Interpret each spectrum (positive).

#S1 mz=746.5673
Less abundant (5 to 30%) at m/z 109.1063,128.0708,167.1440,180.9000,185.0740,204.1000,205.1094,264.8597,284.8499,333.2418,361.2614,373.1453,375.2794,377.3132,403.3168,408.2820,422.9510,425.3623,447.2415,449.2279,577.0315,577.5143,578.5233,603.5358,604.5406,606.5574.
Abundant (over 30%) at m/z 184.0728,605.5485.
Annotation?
Losses from the precursor: C2H8NO4P to 605.5485. Ion formula probably C41H81NO8P+. Likely class: Glycerophospholipids. (p = 0.81). It comes off at 496 s.

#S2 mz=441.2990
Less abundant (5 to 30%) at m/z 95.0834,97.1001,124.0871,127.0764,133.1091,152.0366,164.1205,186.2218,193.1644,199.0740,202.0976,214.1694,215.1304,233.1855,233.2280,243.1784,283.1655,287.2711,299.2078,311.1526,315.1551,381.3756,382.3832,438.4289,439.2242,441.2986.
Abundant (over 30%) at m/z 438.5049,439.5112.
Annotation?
Ion formula probably C26H42NaO4+. This ion alone may not settle the call. Some main peaks are unassigned, so the spectrum may be mixed. It comes off at 634 s.

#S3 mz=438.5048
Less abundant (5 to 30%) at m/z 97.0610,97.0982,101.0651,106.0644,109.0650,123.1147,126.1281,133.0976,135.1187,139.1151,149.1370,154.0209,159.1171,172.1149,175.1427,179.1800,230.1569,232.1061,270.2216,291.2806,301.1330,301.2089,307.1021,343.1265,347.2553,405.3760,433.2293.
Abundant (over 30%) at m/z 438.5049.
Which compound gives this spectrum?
Ion formula probably C30H64N+. A better scan would help confirm this. Some main peaks are unassigned, so the spectrum may be mixed. It comes off at 634 s.

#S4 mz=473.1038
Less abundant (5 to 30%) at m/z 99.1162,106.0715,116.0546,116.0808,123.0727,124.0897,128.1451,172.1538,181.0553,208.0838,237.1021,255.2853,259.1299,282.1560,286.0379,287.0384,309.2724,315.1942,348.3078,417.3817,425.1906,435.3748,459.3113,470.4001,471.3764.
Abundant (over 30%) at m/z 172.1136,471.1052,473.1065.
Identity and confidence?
Fragments with one fitting formula: 116.0808 C4H10N3O+, 99.1162 C7H15+. No formula scored well. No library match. It comes off at 697 s.

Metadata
Sample origin: Pseudomonas aeruginosa
Instrument: maXis
Treatment: no bicarbonate (control)
Strain: PACF08
Project: Bicarbonate and Pseudomonas 3D
Tags: 3D Microbial culture
